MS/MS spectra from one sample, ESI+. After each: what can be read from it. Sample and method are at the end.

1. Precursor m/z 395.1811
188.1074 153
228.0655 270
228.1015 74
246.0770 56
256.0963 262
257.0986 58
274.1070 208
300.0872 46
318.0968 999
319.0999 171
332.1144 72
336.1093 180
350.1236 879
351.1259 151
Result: Losses from the precursor: C2H7N to 350.1236, C3H9N to 336.1093. Eluted at 94 s.

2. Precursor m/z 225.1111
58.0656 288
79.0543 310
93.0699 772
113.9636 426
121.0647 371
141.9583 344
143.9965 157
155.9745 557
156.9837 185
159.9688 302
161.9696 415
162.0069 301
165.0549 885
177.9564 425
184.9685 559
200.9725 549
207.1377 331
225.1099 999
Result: Tentative composition C10H18NaO4+. The call may need more than this one scan. Much of the strong signal is not assigned to this ion. Eluted at 88 s.

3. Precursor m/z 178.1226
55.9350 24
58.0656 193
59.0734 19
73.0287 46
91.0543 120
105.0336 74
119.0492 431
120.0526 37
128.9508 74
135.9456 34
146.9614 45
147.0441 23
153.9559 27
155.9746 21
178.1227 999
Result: Likely trimethyl(phenacyl)azanium, C[N+](C)(C)CC(=O)c1ccccc1 (C11H16NO, [M]+). Confidence 0.77. Eluted at 97 s.
Candidates for C11H16NO [M]+, with the chance of each: trimethyl(phenacyl)azanium, C[N+](C)(C)CC(=O)c1ccccc1 77%; something else 23%
Peak formulas, by exact mass: 58.0656 C3H8N+ dimethyliminium; 91.0543 C7H7+ (C4H9NO lost); 105.0336 C7H5O+ benzoyl; 119.0492 C8H7O+ (piece *CC(=O)c1ccccc1); 178.1227 C11H16NO+ (precursor)

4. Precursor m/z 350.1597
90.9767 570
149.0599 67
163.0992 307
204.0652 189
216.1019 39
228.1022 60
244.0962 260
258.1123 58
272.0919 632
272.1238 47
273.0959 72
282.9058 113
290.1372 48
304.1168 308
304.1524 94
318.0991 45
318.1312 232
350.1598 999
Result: Likely formula C18H23NO6 ([M+H]+, ion C18H24NO6+). Confidence 0.84. Eluted at 97 s.
Candidates for C18H23NO6 [M+H]+, with the chance of each: CCOC(=O)C1(C#N)C(c2ccccc2)C(OC)(OC)C1(OC)OC 29%; something else 71%
Peak formulas, by exact mass: 149.0599 C9H9O2+; 163.0992 C10H13NO+•; 204.0652 C11H10NO3+; 216.1019 C13H14NO2+; 228.1022 C14H14NO2+; 244.0962 C14H14NO3+; 258.1123 C15H16NO3+ (C3H8O3 lost); 272.0919 C15H14NO4+ (C3H10O2 lost); 290.1372 C16H20NO4+ (C2H4O2 lost); 304.1168 C16H18NO5+ (C2H6O lost); 304.1524 C17H22NO4+ (CH2O2 lost); 350.1598 C18H24NO6+ (precursor)

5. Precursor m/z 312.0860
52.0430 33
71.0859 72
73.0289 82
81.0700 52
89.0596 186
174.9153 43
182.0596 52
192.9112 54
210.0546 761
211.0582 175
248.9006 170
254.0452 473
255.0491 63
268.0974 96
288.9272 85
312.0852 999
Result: Losses from the precursor: CO2 to 268.0974. Tentative formulas, best first: C17H14NO5+ (score 0.75, explains 62%). If right, neutral C17H13NO5, [M+H]+. If C17H14NO5+: main product ions: 268.0974 C16H14NO3+, 254.0452 C14H8NO4+, 210.0546 C13H8NO2+, 182.0596 C12H8NO+, 73.0289 C3H5O2+. Eluted at 83 s.

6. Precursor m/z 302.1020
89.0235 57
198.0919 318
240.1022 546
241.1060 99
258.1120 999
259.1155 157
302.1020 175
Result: Losses from the precursor: CO2 to 258.1120. Tentative formulas, best first: C16H16NO5+ (score 0.91, explains 57%). If right, neutral C16H15NO5, [M+H]+. If C16H16NO5+: main product ions: 258.1120 C15H16NO3+, 240.1022 C15H14NO2+, 198.0919 C13H12NO+, 89.0235 C3H5O3+. Eluted at 92 s.

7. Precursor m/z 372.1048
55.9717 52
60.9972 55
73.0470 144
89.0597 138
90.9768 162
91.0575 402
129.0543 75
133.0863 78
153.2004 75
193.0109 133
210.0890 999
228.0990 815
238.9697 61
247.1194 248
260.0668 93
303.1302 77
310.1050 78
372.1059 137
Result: Likely formula C17H19NO7 ([M+Na]+, ion C17H19NNaO7+). Another ion of the same compound would help confirm this. Confidence 0.87. Eluted at 94 s.
Peak formulas, by exact mass: 89.0597 C4H9O2+; 129.0543 C6H9O3+; 133.0863 C6H13O3+; 193.0109 C7H6NaO5+; 210.0890 C12H13NNaO+; 228.0990 C12H15NNaO2+; 310.1050 C16H17NNaO4+ (CH2O3 lost); 372.1059 C17H19NNaO7+ (precursor)

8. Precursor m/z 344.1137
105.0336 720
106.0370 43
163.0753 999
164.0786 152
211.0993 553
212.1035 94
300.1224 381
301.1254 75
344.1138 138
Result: Tentative formulas, best first: C16H20ClN3NaO2+ (score 0.08, explains 87%). Eluted at 90 s.

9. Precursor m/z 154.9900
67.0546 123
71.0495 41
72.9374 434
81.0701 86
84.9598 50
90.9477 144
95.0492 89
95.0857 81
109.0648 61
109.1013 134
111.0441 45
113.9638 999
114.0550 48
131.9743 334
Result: Probably not a sample metabolite as such: iron adduct ion, FeC4H7N2O+. Confidence 0.96. Eluted at 89 s.

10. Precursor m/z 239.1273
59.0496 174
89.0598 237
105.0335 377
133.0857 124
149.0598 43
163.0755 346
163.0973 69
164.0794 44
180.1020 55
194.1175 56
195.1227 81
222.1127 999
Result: Likely formula C13H18O4 ([M+H]+, ion C13H19O4+). Confidence 0.81. Eluted at 86 s.
Candidates for C13H18O4 [M+H]+, with the chance of each: 2-(2-ethoxyethoxy)ethyl benzoate, CCOCCOCCOC(=O)c1ccccc1 14%; 2-(2-hydroxypropoxy)propyl benzoate, CC(O)COC(C)COC(=O)c1ccccc1 4%; something else 82%
Peak formulas, by exact mass: 59.0496 C3H7O+; 89.0598 C4H9O2+; 105.0335 C7H5O+; 133.0857 C6H13O3+; 149.0598 C9H9O2+ (C4H10O2 lost); 163.0755 C10H11O2+ (C3H8O2 lost); 163.0973 C7H15O4+ (C6H4 lost)

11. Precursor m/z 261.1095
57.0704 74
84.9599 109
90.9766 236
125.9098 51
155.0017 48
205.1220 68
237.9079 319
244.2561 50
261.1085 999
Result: Likely inorganic or metal-containing ion. Confidence 0.80. Eluted at 82 s.

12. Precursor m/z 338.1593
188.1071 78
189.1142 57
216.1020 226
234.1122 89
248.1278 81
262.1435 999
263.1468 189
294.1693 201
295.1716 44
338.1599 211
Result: Tentative composition C17H24NO6+. Confidence 0.85. Eluted at 98 s.
Peak formulas, by exact mass: 188.1071 C12H14NO+; 216.1020 C13H14NO2+; 234.1122 C13H16NO3+; 248.1278 C14H18NO3+ (C3H6O3 lost); 262.1435 C15H20NO3+ (C2H4O3 lost); 294.1693 C16H24NO4+ (CO2 lost); 338.1599 C17H24NO6+ (precursor)

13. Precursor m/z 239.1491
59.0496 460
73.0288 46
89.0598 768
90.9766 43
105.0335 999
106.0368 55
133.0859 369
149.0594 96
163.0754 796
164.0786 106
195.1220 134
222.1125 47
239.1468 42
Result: [M+H]+ of C10H22O6; best candidate, uncertain: pentaethylene glycol, OCCOCCOCCOCCOCCO. Confidence 0.53. Eluted at 94 s.
Candidates for C10H22O6 [M+H]+, with the chance of each: pentaethylene glycol, OCCOCCOCCOCCOCCO 53%; something else 47%
Peak formulas, by exact mass: 59.0496 C3H7O+; 73.0288 C3H5O2+; 89.0598 C4H9O2+; 105.0335 C7H5O+; 133.0859 C6H13O3+; 195.1220 C8H19O5+ (C2H4O lost); 239.1468 C10H23O6+ (precursor)

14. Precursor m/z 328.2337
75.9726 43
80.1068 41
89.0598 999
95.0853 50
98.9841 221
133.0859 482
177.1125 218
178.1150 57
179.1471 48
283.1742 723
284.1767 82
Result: [M+NH4]+ of C14H30O7; best candidate, uncertain: CCOCCOCCOCCOCCOCCOCCO. Confidence 0.61. Eluted at 94 s.
Candidates for C14H30O7 [M+NH4]+, with the chance of each: CCOCCOCCOCCOCCOCCOCCO 61%; something else 39%
Peak formulas, by exact mass: 89.0598 C4H9O2+; 95.0853 C7H11+; 133.0859 C6H13O3+; 177.1125 C8H17O4+; 283.1742 C12H27O7+ (C2H7N lost)

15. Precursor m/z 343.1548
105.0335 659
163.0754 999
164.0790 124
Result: [M+H]+ of C20H22O5; best candidate, uncertain: Di(propylene glycol) dibenzoate, CC(COCC(C)OC(=O)c1ccccc1)OC(=O)c1ccccc1. Confidence 0.61. Eluted at 84 s.
Candidates for C20H22O5 [M+H]+, with the chance of each: Di(propylene glycol) dibenzoate, CC(COCC(C)OC(=O)c1ccccc1)OC(=O)c1ccccc1 61%; 2-(2-benzoyloxypropoxy)propyl benzoate, CC(COC(=O)c1ccccc1)OCC(C)OC(=O)c1ccccc1 11%; 3-(3-benzoyloxypropoxy)propyl benzoate, O=C(OCCCOCCCOC(=O)c1ccccc1)c1ccccc1 10%; 2-(1-benzoyloxypropan-2-yloxy)propyl benzoate, CC(COC(=O)c1ccccc1)OC(C)COC(=O)c1ccccc1 9%; something else 9%
Peak formulas, by exact mass: 105.0335 C7H5O+; 163.0754 C10H11O2+

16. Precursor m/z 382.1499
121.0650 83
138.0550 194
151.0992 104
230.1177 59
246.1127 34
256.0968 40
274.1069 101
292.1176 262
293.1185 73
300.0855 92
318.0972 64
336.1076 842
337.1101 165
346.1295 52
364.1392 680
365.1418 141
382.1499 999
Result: Likely formula C18H23NO8 ([M+H]+, ion C18H24NO8+). Confidence 0.85. Eluted at 91 s.
Peak formulas, by exact mass: 121.0650 C8H9O+; 138.0550 C7H8NO2+; 151.0992 C9H13NO+•; 230.1177 C14H16NO2+; 246.1127 C14H16NO3+; 256.0968 C15H14NO3+; 274.1069 C15H16NO4+; 292.1176 C15H18NO5+ (C3H6O3 lost); 300.0855 C16H14NO5+ (C2H10O3 lost); 318.0972 C16H16NO6+ (C2H8O2 lost); 336.1076 C16H18NO7+ (C2H6O lost); 346.1295 C18H20NO6+ (2 H2O lost); 364.1392 C18H22NO7+ (H2O lost); 382.1499 C18H24NO8+ (precursor)

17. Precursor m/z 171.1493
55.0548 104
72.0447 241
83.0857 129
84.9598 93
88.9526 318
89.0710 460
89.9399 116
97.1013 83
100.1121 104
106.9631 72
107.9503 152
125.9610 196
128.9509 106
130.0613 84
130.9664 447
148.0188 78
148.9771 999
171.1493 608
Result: Tentative composition C9H19N2O+. Much of the strong signal is not assigned to this ion. Eluted at 94 s.

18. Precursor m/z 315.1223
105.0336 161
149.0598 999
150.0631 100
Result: Likely Diethylene glycol dibenzoate, O=C(OCCOCCOC(=O)c1ccccc1)c1ccccc1 (C18H18O5, [M+H]+). Confidence 0.84. Eluted at 86 s.
Candidates for C18H18O5 [M+H]+, with the chance of each: Diethylene glycol dibenzoate, O=C(OCCOCCOC(=O)c1ccccc1)c1ccccc1 84%; something else 16%
Peak formulas, by exact mass: 105.0336 C7H5O+ benzoyl; 149.0598 C9H9O2+ (piece *CCOC(=O)c1ccccc1)

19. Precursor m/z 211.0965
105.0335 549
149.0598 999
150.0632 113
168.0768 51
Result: [M+H]+ of C11H14O4; best candidate, uncertain: 2-(2-Hydroxyethoxy)ethyl benzoate, O=C(OCCOCCO)c1ccccc1. Confidence 0.62. Eluted at 96 s.
Candidates for C11H14O4 [M+H]+, with the chance of each: 2-(2-Hydroxyethoxy)ethyl benzoate, O=C(OCCOCCO)c1ccccc1 62%; something else 38%
Peak formulas, by exact mass: 105.0335 C7H5O+; 149.0598 C9H9O2+ (C2H6O2 lost)

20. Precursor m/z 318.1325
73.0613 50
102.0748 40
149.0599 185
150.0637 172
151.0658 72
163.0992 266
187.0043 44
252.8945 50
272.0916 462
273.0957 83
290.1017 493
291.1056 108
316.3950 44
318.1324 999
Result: Losses from the precursor: C2H4 to 290.1017, C2H6O to 272.0916. Eluted at 89 s.

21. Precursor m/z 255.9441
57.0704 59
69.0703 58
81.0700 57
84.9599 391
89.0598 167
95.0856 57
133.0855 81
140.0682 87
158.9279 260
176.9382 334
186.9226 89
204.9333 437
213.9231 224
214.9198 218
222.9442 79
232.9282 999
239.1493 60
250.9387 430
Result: Likely inorganic or metal-containing ion. Confidence 0.80. Eluted at 82 s.

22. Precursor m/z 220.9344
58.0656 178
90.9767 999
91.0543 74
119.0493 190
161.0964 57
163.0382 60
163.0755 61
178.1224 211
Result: Unknown. Eluted at 98 s.

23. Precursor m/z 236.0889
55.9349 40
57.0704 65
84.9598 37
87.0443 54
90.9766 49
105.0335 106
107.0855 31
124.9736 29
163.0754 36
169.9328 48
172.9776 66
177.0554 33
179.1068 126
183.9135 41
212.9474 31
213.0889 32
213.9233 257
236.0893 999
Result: The ion is C10H15NNaO4+. Another ion of the same compound would help confirm this. Eluted at 95 s.

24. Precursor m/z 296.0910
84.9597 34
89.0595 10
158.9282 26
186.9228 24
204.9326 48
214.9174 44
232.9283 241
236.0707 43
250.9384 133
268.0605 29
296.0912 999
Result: Likely inorganic or metal-containing ion. Confidence 0.80. Eluted at 96 s.

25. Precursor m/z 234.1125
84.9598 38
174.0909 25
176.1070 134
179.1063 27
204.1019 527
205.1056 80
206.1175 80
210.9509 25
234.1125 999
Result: Likely formula C13H15NO3 ([M+H]+, ion C13H16NO3+). Confidence 0.76. Eluted at 88 s.
Peak formulas, by exact mass: 174.0909 C11H12NO+ (C2H4O2 lost); 176.1070 C11H14NO+ (C2H2O2 lost); 179.1063 C11H15O2+ (C2HNO lost); 204.1019 C12H14NO2+ (CH2O lost); 206.1175 C12H16NO2+ (CO lost); 234.1125 C13H16NO3+ (precursor)

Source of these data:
Sample origin: Homo sapiens
Instrument: Q Exactive
Study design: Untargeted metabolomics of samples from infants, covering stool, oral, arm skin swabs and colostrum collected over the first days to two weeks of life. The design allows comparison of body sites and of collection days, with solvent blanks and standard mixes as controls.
Sample: extract: ethanol-water (9:1); method: C18 reverse phase, positive ESI, Q Exactive
Repository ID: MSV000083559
